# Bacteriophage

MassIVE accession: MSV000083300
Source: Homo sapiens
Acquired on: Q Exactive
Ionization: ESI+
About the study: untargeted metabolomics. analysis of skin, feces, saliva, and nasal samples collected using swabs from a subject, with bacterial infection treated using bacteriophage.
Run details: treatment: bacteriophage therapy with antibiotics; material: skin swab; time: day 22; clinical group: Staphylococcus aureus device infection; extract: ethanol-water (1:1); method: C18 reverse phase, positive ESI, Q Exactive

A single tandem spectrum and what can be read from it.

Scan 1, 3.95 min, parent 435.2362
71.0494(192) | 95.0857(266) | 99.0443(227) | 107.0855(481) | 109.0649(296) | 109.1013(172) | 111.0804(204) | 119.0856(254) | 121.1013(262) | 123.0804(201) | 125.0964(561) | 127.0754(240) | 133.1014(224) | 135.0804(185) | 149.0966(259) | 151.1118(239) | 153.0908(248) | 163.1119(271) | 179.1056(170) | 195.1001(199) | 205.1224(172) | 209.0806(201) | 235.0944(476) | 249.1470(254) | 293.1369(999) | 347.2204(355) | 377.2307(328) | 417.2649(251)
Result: Ion formula probably C22H36NaO7+. This scan alone may not settle the call.
Peak assignments: 377.2307 C20H34NaO5+; 347.2204 C19H32NaO4+; 293.1369 C14H22NaO5+; 249.1470 C13H22NaO3+; 235.0944 C11H16NaO4+; 209.0806 C11H13O4+; 205.1224 C13H17O2+; 195.1001 C9H16NaO3+; 163.1119 C11H15O+; 153.0908 C9H13O2+; 151.1118 C10H15O+; 149.0966 C10H13O+; 135.0804 C9H11O+; 133.1014 C10H13+; 127.0754 C7H11O2+; 125.0964 C8H13O+; 123.0804 C8H11O+; 121.1013 C9H13+; 119.0856 C9H11+; 111.0804 C7H11O+; 109.1013 C8H13+; 109.0649 C7H9O+; 107.0855 C8H11+; 99.0443 C5H7O2+; 95.0857 C7H11+; 71.0494 C4H7O+
